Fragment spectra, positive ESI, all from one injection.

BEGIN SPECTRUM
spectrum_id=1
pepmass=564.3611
(87.041,12);
(89.061,86) "C4H9O2+";
(131.073,14);
(132.892,10);
(133.030,8) "C8H5O2+";
(133.087,100) "C6H13O3+";
(134.091,12);
(164.106,10);
(177.113,39) "C8H17O4+";
(178.122,9);
(221.140,14) "C10H21O5+";
(309.182,12);
(323.060,10);
(397.246,14);
(481.263,14);
(547.333,64) "C24H51O13+";
(548.324,12);
(564.363,33) "precursor"
END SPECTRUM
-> [M+NH4]+ of C24H50O13, probably dodecaethylene glycol, OCCOCCOCCOCCOCCOCCOCCOCCOCCOCCOCCOCCO. Class: Organooxygen compounds. (p = 0.89). RT = 51 s.
Possible structures for C24H50O13 [M+NH4]+ (probability): dodecaethylene glycol, OCCOCCOCCOCCOCCOCCOCCOCCOCCOCCOCCOCCO: 0.89; other: 0.11

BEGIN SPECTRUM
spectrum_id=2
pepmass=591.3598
(87.045,5);
(88.050,5);
(89.061,95) "C4H9O2+";
(91.055,5) "C7H7+";
(131.071,15) "C6H11O3+";
(133.087,100) "C6H13O3+";
(134.086,6);
(145.077,7);
(155.028,6);
(163.026,5);
(177.110,33);
(201.122,7);
(221.137,9);
(238.878,6);
(443.174,5);
(443.347,6);
(514.230,6);
(542.244,6)
END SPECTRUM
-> [M+H]+ of C26H54O14, probably HO-PEG13-OH, OCCOCCOCCOCCOCCOCCOCCOCCOCCOCCOCCOCCOCCO. Class: Organooxygen compounds. (p = 0.85). RT = 51 s.
Possible structures for C26H54O14 [M+H]+ (probability): HO-PEG13-OH, OCCOCCOCCOCCOCCOCCOCCOCCOCCOCCOCCOCCOCCO: 0.85; other: 0.15

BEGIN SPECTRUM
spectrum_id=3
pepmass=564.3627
(87.040,10);
(89.061,83) "C4H9O2+";
(103.039,10) "C4H7O3+";
(133.087,100) "C6H13O3+";
(177.114,55) "C8H17O4+";
(221.135,18);
(259.163,9);
(291.937,13);
(309.188,25);
(353.216,14);
(359.176,10);
(397.246,15);
(415.258,13) "C21H37NO7+•";
(416.246,9);
(459.263,9);
(547.334,82) "C24H51O13+";
(548.340,21);
(564.358,57) "precursor"
END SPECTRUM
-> Tentatively dodecaethylene glycol, OCCOCCOCCOCCOCCOCCOCCOCCOCCOCCOCCOCCO (C24H50O13, [M+NH4]+). A better scan would help confirm this. (p = 0.67). RT = 52 s.
Possible structures for C24H50O13 [M+NH4]+ (probability): dodecaethylene glycol, OCCOCCOCCOCCOCCOCCOCCOCCOCCOCCOCCOCCO: 0.67; other: 0.33

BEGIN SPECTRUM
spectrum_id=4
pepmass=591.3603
(87.045,7) "C4H7O2+";
(89.060,92) "C4H9O2+";
(90.063,11);
(117.092,8) "C6H13O2+";
(133.087,100) "C6H13O3+";
(134.091,13);
(175.107,7);
(177.114,55) "C8H17O4+";
(193.104,9);
(221.143,10);
(265.156,15);
(283.182,13);
(336.158,8);
(415.270,8);
(525.295,12) "C24H45O12+";
(538.579,8);
(547.337,9) "C24H51O13+";
(591.357,26) "precursor"
END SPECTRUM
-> [M+H]+ of C26H54O14, probably HO-PEG13-OH, OCCOCCOCCOCCOCCOCCOCCOCCOCCOCCOCCOCCOCCO. Class: Organooxygen compounds. (p = 0.85). RT = 55 s.
Possible structures for C26H54O14 [M+H]+ (probability): HO-PEG13-OH, OCCOCCOCCOCCOCCOCCOCCOCCOCCOCCOCCOCCOCCO: 0.85; other: 0.15

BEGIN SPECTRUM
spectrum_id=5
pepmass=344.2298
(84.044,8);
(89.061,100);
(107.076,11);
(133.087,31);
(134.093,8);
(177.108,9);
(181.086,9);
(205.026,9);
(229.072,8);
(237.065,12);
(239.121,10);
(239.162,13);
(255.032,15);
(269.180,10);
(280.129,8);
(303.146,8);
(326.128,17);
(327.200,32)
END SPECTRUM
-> Tentative composition C14H34NO8+. Some main peaks are unassigned, so the spectrum may be mixed. RT = 56 s

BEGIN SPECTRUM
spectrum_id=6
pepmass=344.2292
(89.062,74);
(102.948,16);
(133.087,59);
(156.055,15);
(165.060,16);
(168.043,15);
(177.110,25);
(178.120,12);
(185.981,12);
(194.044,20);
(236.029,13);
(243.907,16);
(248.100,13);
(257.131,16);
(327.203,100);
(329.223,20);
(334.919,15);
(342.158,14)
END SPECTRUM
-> Tentative composition C14H34NO8+. A better scan would help confirm this. Some main peaks are unassigned, so the spectrum may be mixed. RT = 56 s

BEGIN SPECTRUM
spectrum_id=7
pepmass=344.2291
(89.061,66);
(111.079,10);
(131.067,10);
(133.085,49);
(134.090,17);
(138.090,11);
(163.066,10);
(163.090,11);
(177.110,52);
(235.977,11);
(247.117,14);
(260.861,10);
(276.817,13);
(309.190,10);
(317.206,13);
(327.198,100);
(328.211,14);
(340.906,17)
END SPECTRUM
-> Tentative composition C14H34NO8+. A better scan would help confirm this. RT = 57 s

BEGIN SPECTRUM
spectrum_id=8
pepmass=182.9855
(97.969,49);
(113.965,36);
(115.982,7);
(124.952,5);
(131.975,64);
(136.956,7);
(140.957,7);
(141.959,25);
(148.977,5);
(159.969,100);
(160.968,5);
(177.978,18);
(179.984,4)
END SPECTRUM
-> Reads as inorganic or metal-containing ion. (p = 0.80). RT = 68 s

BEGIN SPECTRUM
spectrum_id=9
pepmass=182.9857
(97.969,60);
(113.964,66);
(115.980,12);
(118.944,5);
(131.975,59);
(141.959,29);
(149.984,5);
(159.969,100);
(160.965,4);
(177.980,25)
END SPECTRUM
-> Reads as inorganic or metal-containing ion. (p = 0.80). RT = 70 s

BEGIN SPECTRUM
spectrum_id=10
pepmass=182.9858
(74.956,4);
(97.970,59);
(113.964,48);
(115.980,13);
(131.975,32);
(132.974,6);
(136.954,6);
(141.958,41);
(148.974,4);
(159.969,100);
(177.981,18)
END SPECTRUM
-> Reads as inorganic or metal-containing ion. (p = 0.80). RT = 71 s

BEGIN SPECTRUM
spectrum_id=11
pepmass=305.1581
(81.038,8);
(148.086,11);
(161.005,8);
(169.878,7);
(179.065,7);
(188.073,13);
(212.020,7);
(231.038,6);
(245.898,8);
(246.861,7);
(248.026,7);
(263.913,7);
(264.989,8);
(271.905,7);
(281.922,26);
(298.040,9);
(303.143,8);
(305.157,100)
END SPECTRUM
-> Tentative composition C12H26NaO7+. Another ion of the same compound would help confirm this. RT = 72 s

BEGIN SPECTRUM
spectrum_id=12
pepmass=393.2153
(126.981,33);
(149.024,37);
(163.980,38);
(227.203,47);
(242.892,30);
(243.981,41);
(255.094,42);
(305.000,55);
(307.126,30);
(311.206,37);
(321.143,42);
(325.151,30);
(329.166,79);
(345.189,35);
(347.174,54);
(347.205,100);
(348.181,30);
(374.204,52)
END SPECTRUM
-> Losses from the precursor: C2H6O to 347.174. RT = 77 s

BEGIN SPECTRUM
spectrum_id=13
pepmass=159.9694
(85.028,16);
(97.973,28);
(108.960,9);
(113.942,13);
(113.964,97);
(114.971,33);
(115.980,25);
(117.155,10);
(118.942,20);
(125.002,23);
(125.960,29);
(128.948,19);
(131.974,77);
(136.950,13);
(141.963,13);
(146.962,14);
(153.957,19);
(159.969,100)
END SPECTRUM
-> Reads as inorganic or metal-containing ion. (p = 0.80). RT = 84 s

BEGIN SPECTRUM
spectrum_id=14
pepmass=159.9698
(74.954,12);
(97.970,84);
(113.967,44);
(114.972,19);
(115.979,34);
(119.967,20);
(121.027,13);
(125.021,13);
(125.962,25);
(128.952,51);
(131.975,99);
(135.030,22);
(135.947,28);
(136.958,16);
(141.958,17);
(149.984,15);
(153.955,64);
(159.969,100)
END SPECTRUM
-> Reads as inorganic or metal-containing ion. (p = 0.80). RT = 86 s

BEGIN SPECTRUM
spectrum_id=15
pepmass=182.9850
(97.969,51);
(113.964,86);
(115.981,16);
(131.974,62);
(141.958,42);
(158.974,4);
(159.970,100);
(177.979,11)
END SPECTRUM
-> Reads as inorganic or metal-containing ion. (p = 0.80). RT = 102 s

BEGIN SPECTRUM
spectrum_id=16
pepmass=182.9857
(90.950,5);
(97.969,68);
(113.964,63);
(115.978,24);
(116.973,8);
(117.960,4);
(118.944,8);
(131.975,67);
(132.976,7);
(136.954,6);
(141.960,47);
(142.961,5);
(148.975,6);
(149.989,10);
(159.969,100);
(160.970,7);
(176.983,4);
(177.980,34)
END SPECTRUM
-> Reads as inorganic or metal-containing ion. (p = 0.80). RT = 102 s

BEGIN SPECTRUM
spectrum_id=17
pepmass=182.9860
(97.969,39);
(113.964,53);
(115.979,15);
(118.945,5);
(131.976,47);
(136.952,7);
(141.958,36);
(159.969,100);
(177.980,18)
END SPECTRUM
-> Reads as inorganic or metal-containing ion. (p = 0.80). RT = 103 s

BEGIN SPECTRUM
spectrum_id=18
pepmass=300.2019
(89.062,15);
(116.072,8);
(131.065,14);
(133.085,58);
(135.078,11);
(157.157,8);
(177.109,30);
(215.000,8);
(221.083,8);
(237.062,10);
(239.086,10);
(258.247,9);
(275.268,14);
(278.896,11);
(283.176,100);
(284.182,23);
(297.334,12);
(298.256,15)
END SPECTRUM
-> Composition C12H30NO7+; not identified further. Another ion of the same compound would help confirm this. RT = 116 s

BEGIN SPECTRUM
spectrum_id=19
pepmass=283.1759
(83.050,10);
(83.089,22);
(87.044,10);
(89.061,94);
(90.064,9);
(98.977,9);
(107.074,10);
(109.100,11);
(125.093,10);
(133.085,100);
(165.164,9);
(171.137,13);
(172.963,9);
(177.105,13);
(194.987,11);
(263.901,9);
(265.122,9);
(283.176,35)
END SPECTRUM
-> Tentative composition C12H27O7+. RT = 116 s

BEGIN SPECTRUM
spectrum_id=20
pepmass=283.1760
(83.051,8);
(83.088,10);
(87.045,10) "C4H7O2+";
(89.061,100) "C4H9O2+";
(95.085,9);
(105.068,13);
(107.072,13);
(130.074,12);
(133.087,56) "C6H13O3+";
(163.143,11);
(177.114,8);
(186.933,8);
(206.882,9);
(239.154,13);
(243.238,9);
(258.182,10);
(264.904,9);
(283.174,43) "precursor"
END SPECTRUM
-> Tentatively Hexaethylene glycol, OCCOCCOCCOCCOCCOCCO (C12H26O7, [M+H]+). Class: Organooxygen compounds. (p = 0.56). RT = 117 s.
Possible structures for C12H26O7 [M+H]+ (probability): Hexaethylene glycol, OCCOCCOCCOCCOCCOCCO: 0.56; CC(OCCOCCO)OC(C)OCCOCCO: 0.03; other: 0.41

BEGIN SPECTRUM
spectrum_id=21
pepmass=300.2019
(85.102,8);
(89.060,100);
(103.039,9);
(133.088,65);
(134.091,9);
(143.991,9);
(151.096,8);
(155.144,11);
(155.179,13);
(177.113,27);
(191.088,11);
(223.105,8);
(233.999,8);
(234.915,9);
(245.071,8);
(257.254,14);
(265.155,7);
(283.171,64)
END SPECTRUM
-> Tentative composition C12H30NO7+. A better scan would help confirm this. RT = 117 s

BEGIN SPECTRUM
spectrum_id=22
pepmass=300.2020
(81.070,13) "C6H9+";
(86.099,11);
(89.060,97) "C4H9O2+";
(116.070,11);
(133.086,53) "C6H13O3+";
(137.098,11);
(177.109,19);
(177.155,16);
(183.087,11) "C6H15O6+";
(192.102,12);
(239.145,17);
(248.080,24);
(257.246,43);
(258.255,13);
(271.069,14);
(275.262,15);
(283.174,100) "C12H27O7+";
(284.181,14)
END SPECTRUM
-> Tentatively Hexaethylene glycol, OCCOCCOCCOCCOCCOCCO (C12H26O7, [M+NH4]+). A better scan would help confirm this. (p = 0.51). RT = 118 s.
Possible structures for C12H26O7 [M+NH4]+ (probability): Hexaethylene glycol, OCCOCCOCCOCCOCCOCCO: 0.51; other: 0.49

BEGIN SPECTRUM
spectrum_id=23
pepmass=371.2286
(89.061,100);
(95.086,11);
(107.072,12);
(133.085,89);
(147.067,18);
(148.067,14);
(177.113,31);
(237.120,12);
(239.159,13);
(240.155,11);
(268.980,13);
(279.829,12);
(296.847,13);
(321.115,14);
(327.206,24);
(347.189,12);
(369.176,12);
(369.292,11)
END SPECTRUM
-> Tentative composition C16H35O9+. A better scan would help confirm this. RT = 130 s

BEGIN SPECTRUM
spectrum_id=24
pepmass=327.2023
(85.108,9);
(89.061,100) "C4H9O2+";
(103.040,9) "C4H7O3+";
(133.086,76) "C6H13O3+";
(134.090,11);
(148.069,7);
(161.136,7);
(177.114,21) "C8H17O4+";
(190.019,9);
(197.894,7);
(213.169,7);
(224.051,9);
(234.982,8);
(243.878,7);
(264.136,8);
(283.178,9);
(311.170,12) "C13H27O8+";
(327.202,19) "precursor"
END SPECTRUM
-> Tentatively heptaethylene glycol, OCCOCCOCCOCCOCCOCCOCCO (C14H30O8, [M+H]+). Class: Organooxygen compounds. (p = 0.56). RT = 131 s.
Possible structures for C14H30O8 [M+H]+ (probability): heptaethylene glycol, OCCOCCOCCOCCOCCOCCOCCO: 0.56; other: 0.44

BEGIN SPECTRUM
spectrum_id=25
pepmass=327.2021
(88.050,9);
(89.061,69) "C4H9O2+";
(110.076,8);
(116.070,9);
(133.087,100) "C6H13O3+";
(138.056,14);
(177.111,39);
(195.130,9);
(203.048,9);
(233.035,11);
(259.017,9);
(265.124,12);
(283.184,12);
(285.282,18);
(303.297,16);
(308.014,11);
(311.134,12);
(327.205,30) "precursor"
END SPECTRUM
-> Tentatively heptaethylene glycol, OCCOCCOCCOCCOCCOCCOCCO (C14H30O8, [M+H]+). Class: Organooxygen compounds. (p = 0.56). RT = 132 s.
Possible structures for C14H30O8 [M+H]+ (probability): heptaethylene glycol, OCCOCCOCCOCCOCCOCCOCCO: 0.56; other: 0.44

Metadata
Organism or sample type: Homo sapiens
MS platform: maXis
Material: feces (swab extract)
Extract: 90% ethanol
Title: AMG 500 09202016
